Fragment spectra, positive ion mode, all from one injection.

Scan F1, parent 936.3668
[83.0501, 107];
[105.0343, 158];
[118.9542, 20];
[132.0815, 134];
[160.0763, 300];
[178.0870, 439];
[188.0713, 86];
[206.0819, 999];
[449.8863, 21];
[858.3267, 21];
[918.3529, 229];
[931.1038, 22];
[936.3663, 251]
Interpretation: Small ions: 132.0815 C9H10N+, 83.0501 C5H7O+. RT 5.3 min.

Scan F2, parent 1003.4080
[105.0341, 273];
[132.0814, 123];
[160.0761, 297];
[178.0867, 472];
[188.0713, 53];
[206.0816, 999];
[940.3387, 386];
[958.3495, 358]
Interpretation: C52H63N2O18+; most likely C52H59NO18 as [M+NH4]+. No structure assigned. Class: Prenol lipids. (p = 0.84). RT 5.4 min.
Peak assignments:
m/z 105.0341 C7H5O+
m/z 132.0814 C9H10N+
m/z 160.0761 C10H10NO+
m/z 178.0867 C10H12NO2+
m/z 188.0713 C11H10NO2+
m/z 206.0816 C11H12NO3+
m/z 940.3387 C50H54NO17+ loss of C2H9NO
m/z 958.3495 C50H56NO18+ loss of C2H7N
Ranked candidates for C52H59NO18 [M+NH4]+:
7-Xylosyltaxol, CC(=O)OC1C(=O)C2(C)C(OC3OCC(O)C(O)C3O)CC3OCC3(OC(C)=O)C2C(OC(=O)c2ccccc2)C2(O)CC(OC(=O)C(O)C(NC(=O)c3ccccc3)c3ccccc3)C(C)=C1C2(C)C: 14%
something else: 86%

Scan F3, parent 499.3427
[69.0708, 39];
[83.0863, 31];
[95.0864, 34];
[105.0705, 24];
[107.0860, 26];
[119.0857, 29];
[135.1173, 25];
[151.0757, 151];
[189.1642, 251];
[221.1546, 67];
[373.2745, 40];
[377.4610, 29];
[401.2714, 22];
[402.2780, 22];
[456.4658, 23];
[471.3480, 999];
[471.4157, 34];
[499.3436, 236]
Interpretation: Tentative composition C31H47O5+. (p = 0.75). RT 5.9 min.
Peak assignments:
m/z 151.0757 C9H11O2+
m/z 189.1642 C14H21+
m/z 221.1546 C14H21O2+
m/z 471.3480 C30H47O4+ loss of CO
m/z 499.3436 C31H47O5+ (precursor)

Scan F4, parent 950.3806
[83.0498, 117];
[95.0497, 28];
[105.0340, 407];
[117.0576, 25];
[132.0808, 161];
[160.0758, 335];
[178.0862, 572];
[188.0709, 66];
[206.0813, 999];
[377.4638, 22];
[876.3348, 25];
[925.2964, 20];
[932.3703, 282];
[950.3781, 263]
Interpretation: Precursor loses H2O to 932.3703. Small ions: 132.0808 C9H10N+, 83.0498 C5H7O+. RT 5.5 min.

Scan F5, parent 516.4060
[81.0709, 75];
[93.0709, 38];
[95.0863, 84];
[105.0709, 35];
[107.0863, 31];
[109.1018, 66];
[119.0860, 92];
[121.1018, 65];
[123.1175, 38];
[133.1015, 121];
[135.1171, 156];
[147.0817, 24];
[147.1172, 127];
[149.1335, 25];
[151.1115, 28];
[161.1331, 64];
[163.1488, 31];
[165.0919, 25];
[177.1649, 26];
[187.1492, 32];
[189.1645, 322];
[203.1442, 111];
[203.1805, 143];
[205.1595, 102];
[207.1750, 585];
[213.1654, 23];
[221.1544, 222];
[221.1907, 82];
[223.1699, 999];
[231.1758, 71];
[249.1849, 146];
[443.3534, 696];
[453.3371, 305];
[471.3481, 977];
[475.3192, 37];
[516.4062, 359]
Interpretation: Tentative composition C32H54NO4+. A better scan would help confirm this. (p = 0.77). RT 5.3 min.
Peak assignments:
m/z 81.0709 C6H9+
m/z 95.0863 C7H11+
m/z 109.1018 C8H13+
m/z 119.0860 C9H11+
m/z 121.1018 C9H13+
m/z 133.1015 C10H13+
m/z 135.1171 C10H15+
m/z 147.1172 C11H15+
m/z 161.1331 C12H17+
m/z 189.1645 C14H21+
m/z 203.1442 C14H19O+
m/z 203.1805 C15H23+
m/z 205.1595 C14H21O+
m/z 207.1750 C14H23O+
m/z 221.1544 C14H21O2+
m/z 221.1907 C15H25O+
m/z 223.1699 C14H23O2+
m/z 231.1758 C16H23O+
m/z 249.1849 C16H25O2+
m/z 443.3534 C29H47O3+ loss of C3H7NO
m/z 453.3371 C30H45O3+ loss of C2H9NO
m/z 471.3481 C30H47O4+ loss of C2H7N
m/z 516.4062 C32H54NO4+ (precursor)

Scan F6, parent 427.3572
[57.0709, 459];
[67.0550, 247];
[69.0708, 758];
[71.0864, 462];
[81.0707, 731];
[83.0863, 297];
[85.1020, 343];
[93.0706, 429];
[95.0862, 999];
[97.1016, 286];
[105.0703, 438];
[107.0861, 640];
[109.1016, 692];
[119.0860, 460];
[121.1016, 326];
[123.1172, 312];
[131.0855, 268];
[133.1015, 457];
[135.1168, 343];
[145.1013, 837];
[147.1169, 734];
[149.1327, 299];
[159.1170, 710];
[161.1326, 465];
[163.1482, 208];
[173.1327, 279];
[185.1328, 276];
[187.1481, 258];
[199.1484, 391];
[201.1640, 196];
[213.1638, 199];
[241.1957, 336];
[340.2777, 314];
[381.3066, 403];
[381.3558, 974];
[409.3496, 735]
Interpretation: Small ions: 173.1327 C13H17+, 163.1482 C12H19+, 161.1326 C12H17+, 159.1170 C12H15+, 149.1327 C11H17+, 147.1169 C11H15+, 145.1013 C11H13+, 135.1168 C10H15+, 133.1015 C10H13+, 131.0855 C10H11+, 123.1172 C9H15+, 121.1016 C9H13+, 119.0860 C9H11+, 109.1016 C8H13+, 107.0861 C8H11+, 105.0703 C8H9+, 97.1016 C7H13+, 95.0862 C7H11+, 93.0706 C7H9+, 85.1020 C6H13+, 83.0863 C6H11+, 81.0707 C6H9+, 71.0864 C5H11+, 69.0708 C5H9+, 67.0550 C5H7+. RT 6.0 min.

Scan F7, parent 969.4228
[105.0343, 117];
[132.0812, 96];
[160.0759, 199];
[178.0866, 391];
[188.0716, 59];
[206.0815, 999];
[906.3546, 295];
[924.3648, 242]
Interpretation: Precursor loses C2H7N to 924.3648. Small ions: 132.0812 C9H10N+. RT 5.4 min.

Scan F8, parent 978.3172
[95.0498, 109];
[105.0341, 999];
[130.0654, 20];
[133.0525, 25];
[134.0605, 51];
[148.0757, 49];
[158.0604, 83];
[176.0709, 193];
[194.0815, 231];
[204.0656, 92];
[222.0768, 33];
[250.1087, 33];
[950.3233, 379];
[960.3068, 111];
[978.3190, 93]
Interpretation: Precursor loses H2O to 960.3068, CO to 950.3233. Small ions: 95.0498 C6H7O+. RT 5.2 min.

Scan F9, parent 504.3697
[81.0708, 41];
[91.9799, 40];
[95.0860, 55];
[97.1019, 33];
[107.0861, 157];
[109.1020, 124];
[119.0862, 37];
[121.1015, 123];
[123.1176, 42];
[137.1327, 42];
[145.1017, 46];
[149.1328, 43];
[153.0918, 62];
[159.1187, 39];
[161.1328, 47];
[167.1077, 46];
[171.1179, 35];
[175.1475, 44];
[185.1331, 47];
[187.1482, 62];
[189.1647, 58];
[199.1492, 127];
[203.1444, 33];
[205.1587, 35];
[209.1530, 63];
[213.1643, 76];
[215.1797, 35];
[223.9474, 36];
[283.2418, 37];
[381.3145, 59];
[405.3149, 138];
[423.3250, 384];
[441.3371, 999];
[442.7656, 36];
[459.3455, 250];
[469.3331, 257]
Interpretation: Tentative composition C30H50NO5+. (p = 0.80). RT 5.6 min.
Peak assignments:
m/z 81.0708 C6H9+
m/z 95.0860 C7H11+
m/z 107.0861 C8H11+
m/z 109.1020 C8H13+
m/z 121.1015 C9H13+
m/z 123.1176 C9H15+
m/z 137.1327 C10H17+
m/z 145.1017 C11H13+
m/z 149.1328 C11H17+
m/z 153.0918 C9H13O2+
m/z 161.1328 C12H17+
m/z 167.1077 C10H15O2+
m/z 185.1331 C14H17+
m/z 187.1482 C14H19+
m/z 189.1647 C14H21+
m/z 199.1492 C15H19+
m/z 213.1643 C16H21+
m/z 405.3149 C29H41O+ loss of CH9NO4
m/z 441.3371 C29H45O3+ loss of CH5NO2
m/z 469.3331 C30H45O4+ loss of H2O + NH3

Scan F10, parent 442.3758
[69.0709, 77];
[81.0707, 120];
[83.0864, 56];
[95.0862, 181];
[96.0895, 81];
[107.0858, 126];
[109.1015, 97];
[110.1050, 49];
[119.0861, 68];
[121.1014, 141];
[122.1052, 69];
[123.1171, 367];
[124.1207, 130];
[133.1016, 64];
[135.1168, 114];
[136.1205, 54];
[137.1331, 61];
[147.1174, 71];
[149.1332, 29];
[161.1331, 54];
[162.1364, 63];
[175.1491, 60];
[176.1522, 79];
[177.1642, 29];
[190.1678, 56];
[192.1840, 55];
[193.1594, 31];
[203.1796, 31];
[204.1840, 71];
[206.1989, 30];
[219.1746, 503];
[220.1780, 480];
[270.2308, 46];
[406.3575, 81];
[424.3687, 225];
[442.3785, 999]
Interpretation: Small ions: 161.1331 C12H17+, 149.1332 C11H17+, 147.1174 C11H15+, 137.1331 C10H17+, 135.1168 C10H15+, 133.1016 C10H13+, 123.1171 C9H15+, 121.1014 C9H13+, 119.0861 C9H11+, 109.1015 C8H13+, 107.0858 C8H11+, 95.0862 C7H11+, 83.0864 C6H11+, 81.0707 C6H9+. RT 5.7 min.

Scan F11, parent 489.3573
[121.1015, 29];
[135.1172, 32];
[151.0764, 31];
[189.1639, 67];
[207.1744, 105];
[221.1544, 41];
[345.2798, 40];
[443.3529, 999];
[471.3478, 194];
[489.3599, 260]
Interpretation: Tentatively euscaphic acid, CC1CCC2(C(=O)O)CCC3(C)C(=CCC4C5(C)CC(O)C(O)C(C)(C)C5CCC43C)C2C1(C)O or a related isomer (C30H48O5, [M+H]+). (p = 0.56). RT 5.0 min.
Peak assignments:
m/z 189.1639 C14H21+
m/z 207.1744 C14H23O+
m/z 221.1544 C14H21O2+
m/z 443.3529 C29H47O3+ loss of CH2O2
m/z 471.3478 C30H47O4+ loss of H2O
m/z 489.3599 C30H49O5+ (precursor)
Ranked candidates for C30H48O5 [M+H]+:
euscaphic acid, CC1CCC2(C(=O)O)CCC3(C)C(=CCC4C5(C)CC(O)C(O)C(C)(C)C5CCC43C)C2C1(C)O: 46%
arjunic acid, CC1(C)CCC2(C(=O)O)CCC3(C)C(=CCC4C5(C)CC(O)C(O)C(C)(C)C5CCC43C)C2C1O: 5%
CC1(C)CCC2(C(=O)O)CCC3(C)C(=CCC4C(C)(CCC(=O)O)C(C(C)(C)O)CCC43C)C2C1: 4%
something else: 45%

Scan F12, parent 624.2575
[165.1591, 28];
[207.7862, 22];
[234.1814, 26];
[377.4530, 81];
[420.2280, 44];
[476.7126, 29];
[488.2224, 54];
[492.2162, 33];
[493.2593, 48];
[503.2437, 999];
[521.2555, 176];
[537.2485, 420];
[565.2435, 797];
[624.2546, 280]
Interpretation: Formula candidates: C35H39NNaO8+ 0.17. RT 6.0 min.

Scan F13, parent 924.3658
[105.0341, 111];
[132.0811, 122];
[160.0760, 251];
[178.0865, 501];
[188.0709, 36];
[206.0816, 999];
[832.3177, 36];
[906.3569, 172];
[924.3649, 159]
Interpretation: Precursor loses H2O to 906.3569. Small ions: 132.0811 C9H10N+. RT 5.2 min.

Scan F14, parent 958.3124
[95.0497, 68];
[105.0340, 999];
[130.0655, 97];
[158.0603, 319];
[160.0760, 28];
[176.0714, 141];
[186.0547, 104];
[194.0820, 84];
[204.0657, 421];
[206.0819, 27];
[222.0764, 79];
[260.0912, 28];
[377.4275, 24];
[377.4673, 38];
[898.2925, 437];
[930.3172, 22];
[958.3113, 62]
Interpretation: Precursor loses C2H4O2 to 898.2925. Small ions: 130.0655 C9H8N+, 95.0497 C6H7O+. RT 5.2 min.

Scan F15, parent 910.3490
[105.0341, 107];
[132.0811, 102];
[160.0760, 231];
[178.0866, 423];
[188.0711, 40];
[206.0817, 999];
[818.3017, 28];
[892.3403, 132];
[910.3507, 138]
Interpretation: Precursor loses H2O to 892.3403. Small ions: 132.0811 C9H10N+. RT 5.1 min.

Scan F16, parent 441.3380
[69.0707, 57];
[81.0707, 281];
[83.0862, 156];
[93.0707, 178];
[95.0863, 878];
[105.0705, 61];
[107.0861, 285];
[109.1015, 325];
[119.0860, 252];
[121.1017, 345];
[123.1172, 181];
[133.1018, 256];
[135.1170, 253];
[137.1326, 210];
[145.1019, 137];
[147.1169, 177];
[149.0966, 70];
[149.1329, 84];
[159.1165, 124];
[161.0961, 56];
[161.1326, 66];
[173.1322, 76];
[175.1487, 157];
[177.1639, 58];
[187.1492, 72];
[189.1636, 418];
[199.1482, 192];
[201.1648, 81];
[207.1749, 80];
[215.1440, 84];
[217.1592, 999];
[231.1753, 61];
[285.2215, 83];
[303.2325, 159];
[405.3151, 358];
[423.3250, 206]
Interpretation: Small ions: 161.1326 C12H17+, 149.1329 C11H17+, 149.0966 C10H13O+, 147.1169 C11H15+, 145.1019 C11H13+, 137.1326 C10H17+, 135.1170 C10H15+, 133.1018 C10H13+, 123.1172 C9H15+, 121.1017 C9H13+, 119.0860 C9H11+, 109.1015 C8H13+, 107.0861 C8H11+, 105.0705 C8H9+, 95.0863 C7H11+, 93.0707 C7H9+, 83.0862 C6H11+, 81.0707 C6H9+, 69.0707 C5H9+. RT 5.4 min.

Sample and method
Organism: Carissa bispinosa
Acquired on: Q Exactive
Material: leaves
Extract: ethyl acetate (100%)
Method: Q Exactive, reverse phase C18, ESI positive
Title: sdiv ecometabolomics toydataset
